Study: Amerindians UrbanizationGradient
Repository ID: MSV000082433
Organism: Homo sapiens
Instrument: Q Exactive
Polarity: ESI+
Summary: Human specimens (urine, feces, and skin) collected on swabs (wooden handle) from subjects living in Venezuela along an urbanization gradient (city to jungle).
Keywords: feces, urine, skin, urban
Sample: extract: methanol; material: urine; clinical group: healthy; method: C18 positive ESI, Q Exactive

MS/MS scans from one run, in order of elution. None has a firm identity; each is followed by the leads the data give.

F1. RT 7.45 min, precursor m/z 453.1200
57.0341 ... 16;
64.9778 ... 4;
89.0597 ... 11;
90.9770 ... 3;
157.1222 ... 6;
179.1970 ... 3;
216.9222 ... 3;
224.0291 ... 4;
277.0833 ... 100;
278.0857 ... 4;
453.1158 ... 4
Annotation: Fragments with one fitting formula: 89.0597 C4H9O2+, 57.0341 C3H5O+. Ranked ion formulas (unconfirmed): C20H22N4NaO5S+ (77% of fragment height). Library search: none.

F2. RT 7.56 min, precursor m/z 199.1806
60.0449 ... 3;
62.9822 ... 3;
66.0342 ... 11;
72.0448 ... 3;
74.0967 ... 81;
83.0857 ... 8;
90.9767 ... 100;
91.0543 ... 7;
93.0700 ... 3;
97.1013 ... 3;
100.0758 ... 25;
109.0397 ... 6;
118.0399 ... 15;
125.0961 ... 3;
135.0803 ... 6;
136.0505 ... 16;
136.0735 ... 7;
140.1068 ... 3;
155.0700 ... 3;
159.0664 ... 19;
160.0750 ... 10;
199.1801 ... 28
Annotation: C11H23N2O+; most likely C11H22N2O as [M+H]+. No structure assigned. Much of the strong signal is not assigned to this ion.

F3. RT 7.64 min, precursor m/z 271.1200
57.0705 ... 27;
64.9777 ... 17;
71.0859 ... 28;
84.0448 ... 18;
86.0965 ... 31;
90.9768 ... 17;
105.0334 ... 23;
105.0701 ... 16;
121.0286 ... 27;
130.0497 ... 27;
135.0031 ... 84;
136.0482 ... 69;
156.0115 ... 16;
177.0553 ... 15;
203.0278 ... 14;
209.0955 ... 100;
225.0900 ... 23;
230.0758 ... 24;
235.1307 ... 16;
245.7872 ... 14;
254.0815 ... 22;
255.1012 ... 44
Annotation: Fragments with one fitting formula: 105.0701 C8H9+, 86.0965 C5H12N+, 84.0448 C4H6NO+, 71.0859 C5H11+, 57.0705 C4H9+. Possible markers: 86.0965 (leucine or isoleucine immonium), 84.0448 (glutamate or glutamine fragment). No formula scored well. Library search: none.

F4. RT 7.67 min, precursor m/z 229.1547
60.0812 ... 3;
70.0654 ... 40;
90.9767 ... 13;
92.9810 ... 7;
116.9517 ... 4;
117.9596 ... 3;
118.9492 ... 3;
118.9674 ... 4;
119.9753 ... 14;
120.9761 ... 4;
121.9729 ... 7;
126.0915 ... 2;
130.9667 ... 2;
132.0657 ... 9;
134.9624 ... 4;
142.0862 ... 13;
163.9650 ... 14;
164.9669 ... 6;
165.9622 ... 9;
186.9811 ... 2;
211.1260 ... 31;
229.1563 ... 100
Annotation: Fragments with one fitting formula: 132.0657 C5H10NO3+, 70.0654 C4H8N+, 60.0812 C3H10N+. Possible markers: 70.0654 (proline immonium). No formula scored well. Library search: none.

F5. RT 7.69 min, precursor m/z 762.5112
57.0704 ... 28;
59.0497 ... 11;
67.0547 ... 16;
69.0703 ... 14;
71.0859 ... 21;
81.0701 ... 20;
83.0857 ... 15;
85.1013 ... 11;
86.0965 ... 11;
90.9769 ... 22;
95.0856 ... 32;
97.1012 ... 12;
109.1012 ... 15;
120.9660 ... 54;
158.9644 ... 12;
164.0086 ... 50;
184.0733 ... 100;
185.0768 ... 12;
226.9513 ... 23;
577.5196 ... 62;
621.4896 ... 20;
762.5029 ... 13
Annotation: Fragments with one fitting formula: 109.1012 C8H13+, 97.1012 C7H13+, 95.0856 C7H11+, 86.0965 C5H12N+, 85.1013 C6H13+, 83.0857 C6H11+, 81.0701 C6H9+, 71.0859 C5H11+, 69.0703 C5H9+, 67.0547 C5H7+, 59.0497 C3H7O+, 57.0704 C4H9+. No formula scored well. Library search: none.

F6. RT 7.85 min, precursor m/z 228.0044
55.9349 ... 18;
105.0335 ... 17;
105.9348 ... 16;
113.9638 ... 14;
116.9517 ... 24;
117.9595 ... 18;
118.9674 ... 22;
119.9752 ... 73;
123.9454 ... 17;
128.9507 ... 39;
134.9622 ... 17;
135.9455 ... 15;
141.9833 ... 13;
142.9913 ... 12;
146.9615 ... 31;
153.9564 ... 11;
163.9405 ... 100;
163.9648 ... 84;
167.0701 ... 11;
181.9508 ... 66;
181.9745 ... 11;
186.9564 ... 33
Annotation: Reads as inorganic or metal-containing ion. (p = 0.65)

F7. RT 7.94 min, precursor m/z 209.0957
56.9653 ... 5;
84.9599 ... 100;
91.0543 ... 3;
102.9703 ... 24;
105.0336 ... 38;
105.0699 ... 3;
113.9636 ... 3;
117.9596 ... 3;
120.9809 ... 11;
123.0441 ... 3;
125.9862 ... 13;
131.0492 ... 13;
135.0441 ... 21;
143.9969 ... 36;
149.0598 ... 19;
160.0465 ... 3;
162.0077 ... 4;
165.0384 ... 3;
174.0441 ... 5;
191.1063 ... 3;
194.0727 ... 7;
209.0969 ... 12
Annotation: Composition C15H13O+; not identified further. May be an in-source fragment. Much of the strong signal is not assigned to this ion.

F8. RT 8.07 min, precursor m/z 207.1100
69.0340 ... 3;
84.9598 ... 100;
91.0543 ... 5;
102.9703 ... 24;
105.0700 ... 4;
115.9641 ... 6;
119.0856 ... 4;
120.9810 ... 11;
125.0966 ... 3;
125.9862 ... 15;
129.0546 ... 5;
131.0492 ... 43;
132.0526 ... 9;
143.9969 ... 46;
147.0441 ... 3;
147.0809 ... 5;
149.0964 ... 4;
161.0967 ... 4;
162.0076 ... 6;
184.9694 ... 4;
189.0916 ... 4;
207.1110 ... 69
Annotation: No formula scored well. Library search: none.

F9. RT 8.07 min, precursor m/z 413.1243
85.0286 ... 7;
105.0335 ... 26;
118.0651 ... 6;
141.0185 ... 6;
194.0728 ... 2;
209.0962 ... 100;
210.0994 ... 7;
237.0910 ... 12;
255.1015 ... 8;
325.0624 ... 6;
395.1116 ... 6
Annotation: [M+H-H2O]+ of C22H22O9; a weak lead is Ketoprofen glucuronide, CC(C(=O)OC1OC(C(=O)O)C(O)C(O)C1O)c1cccc(C(=O)c2ccccc2)c1 or something close to it. (p = 0.53).
Peaks:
- m/z 85.0286 C4H5O2+
- m/z 105.0335 C7H5O+
- m/z 141.0185 C6H5O4+
- m/z 209.0962 C15H13O+
- m/z 237.0910 C16H13O2+
- m/z 255.1015 C16H15O3+
- m/z 395.1116 C22H19O7+ loss of H2O
Ranked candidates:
- Ketoprofen glucuronide, CC(C(=O)OC1OC(C(=O)O)C(O)C(O)C1O)c1cccc(C(=O)c2ccccc2)c1 as [M+H-H2O]+, p=44%
- CC(C(=O)OCC(O)C1OC(=O)C(O)=C1O)c1cccc(C(=O)c2ccccc2)c1 as [M+H]+, p=9%
- something else, p=47%

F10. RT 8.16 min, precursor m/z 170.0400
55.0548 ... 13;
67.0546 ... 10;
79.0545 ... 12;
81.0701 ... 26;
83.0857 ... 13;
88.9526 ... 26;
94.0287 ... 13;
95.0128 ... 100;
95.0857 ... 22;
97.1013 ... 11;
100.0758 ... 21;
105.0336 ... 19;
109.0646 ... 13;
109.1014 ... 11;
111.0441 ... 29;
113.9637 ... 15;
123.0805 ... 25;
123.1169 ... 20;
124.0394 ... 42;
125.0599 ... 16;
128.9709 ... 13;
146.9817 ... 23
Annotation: Fragments with one fitting formula: 125.0599 C7H9O2+, 111.0441 C6H7O2+, 95.0128 C5H3O2+, 94.0287 C5H4NO+, 79.0545 C6H7+, 67.0546 C5H7+, 55.0548 C4H7+. No formula scored well. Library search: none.

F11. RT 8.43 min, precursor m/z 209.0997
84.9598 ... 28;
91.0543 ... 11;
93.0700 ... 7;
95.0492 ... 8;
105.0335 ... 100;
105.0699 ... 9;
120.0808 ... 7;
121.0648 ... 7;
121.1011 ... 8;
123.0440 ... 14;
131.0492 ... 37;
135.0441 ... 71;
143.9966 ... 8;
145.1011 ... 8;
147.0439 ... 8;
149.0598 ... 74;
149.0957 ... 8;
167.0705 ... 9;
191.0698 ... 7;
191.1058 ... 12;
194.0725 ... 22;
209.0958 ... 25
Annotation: Fragments with one fitting formula: 145.1011 C11H13+, 121.1011 C9H13+, 121.0648 C8H9O+, 105.0699 C8H9+, 95.0492 C6H7O+, 93.0700 C7H9+, 91.0543 C7H7+. No formula scored well. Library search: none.

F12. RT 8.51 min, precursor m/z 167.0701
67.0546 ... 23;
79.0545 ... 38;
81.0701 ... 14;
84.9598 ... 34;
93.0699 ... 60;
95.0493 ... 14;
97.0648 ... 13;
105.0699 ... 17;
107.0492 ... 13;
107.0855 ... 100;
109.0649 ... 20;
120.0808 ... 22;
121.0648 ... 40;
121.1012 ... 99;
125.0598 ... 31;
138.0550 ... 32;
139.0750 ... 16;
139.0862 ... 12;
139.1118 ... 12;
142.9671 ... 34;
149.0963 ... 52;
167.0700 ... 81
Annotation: Precursor loses CO to 139.0750, C2H2O to 125.0598, CH2O2 to 121.0648, C2H2O3 to 93.0699. Fragments with one fitting formula: 138.0550 C7H8NO2+, 125.0598 C7H9O2+, 121.0648 C8H9O+, 109.0649 C7H9O+, 107.0855 C8H11+, 107.0492 C7H7O+, 105.0699 C8H9+, 97.0648 C6H9O+, 95.0493 C6H7O+, 93.0699 C7H9+, 81.0701 C6H9+, 79.0545 C6H7+, 67.0546 C5H7+. No formula scored well. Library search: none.

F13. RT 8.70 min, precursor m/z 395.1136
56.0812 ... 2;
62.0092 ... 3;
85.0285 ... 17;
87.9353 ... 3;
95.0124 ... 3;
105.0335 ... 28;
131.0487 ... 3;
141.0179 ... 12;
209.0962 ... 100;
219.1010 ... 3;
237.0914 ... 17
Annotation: [M+H-2H2O]+ of C22H22O9; a weak lead is Ketoprofen glucuronide, CC(C(=O)OC1OC(C(=O)O)C(O)C(O)C1O)c1cccc(C(=O)c2ccccc2)c1 or something close to it. Class: Benzene and substituted derivatives. (p = 0.52).
Peaks:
- m/z 85.0285 C4H5O2+
- m/z 105.0335 C7H5O+
- m/z 141.0179 C6H5O4+
- m/z 209.0962 C15H13O+
- m/z 237.0914 C16H13O2+
Ranked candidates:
- Ketoprofen glucuronide, CC(C(=O)OC1OC(C(=O)O)C(O)C(O)C1O)c1cccc(C(=O)c2ccccc2)c1 as [M+H-2H2O]+, p=37%
- CC(C(=O)OCC(O)C1OC(=O)C(O)=C1O)c1cccc(C(=O)c2ccccc2)c1 as [M+H-H2O]+, p=11%
- something else, p=52%

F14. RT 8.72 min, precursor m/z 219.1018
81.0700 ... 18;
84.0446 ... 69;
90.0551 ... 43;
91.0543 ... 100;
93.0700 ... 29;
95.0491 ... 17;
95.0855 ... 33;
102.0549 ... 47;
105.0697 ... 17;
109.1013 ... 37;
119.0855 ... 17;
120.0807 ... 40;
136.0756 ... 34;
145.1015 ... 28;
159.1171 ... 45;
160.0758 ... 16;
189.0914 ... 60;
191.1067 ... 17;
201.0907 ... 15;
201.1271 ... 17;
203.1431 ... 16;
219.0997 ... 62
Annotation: Precursor loses H2O to 201.0907, CO to 191.1067, CH2O to 189.0914, C2H2O3 to 145.1015. Fragments with one fitting formula: 159.1171 C12H15+, 145.1015 C11H13+, 119.0855 C9H11+, 109.1013 C8H13+, 105.0697 C8H9+, 95.0855 C7H11+, 95.0491 C6H7O+, 93.0700 C7H9+, 91.0543 C7H7+, 84.0446 C4H6NO+, 81.0700 C6H9+. Possible markers: 91.0543 (benzyl or tropylium), 84.0446 (glutamate or glutamine fragment). No formula scored well. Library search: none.

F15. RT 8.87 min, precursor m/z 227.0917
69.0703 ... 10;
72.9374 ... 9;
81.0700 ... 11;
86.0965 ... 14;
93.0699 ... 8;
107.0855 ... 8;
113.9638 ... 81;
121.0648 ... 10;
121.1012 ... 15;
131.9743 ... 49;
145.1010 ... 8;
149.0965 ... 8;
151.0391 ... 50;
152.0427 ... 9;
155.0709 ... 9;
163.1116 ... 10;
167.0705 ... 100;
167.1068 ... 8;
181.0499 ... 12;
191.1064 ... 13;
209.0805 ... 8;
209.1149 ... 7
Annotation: Precursor loses C2H6O to 181.0499, C2H4O2 to 167.0705. Fragments with one fitting formula: 155.0709 C8H11O3+, 149.0965 C10H13O+, 121.1012 C9H13+, 121.0648 C8H9O+, 107.0855 C8H11+, 93.0699 C7H9+, 81.0700 C6H9+, 69.0703 C5H9+. No formula scored well. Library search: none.
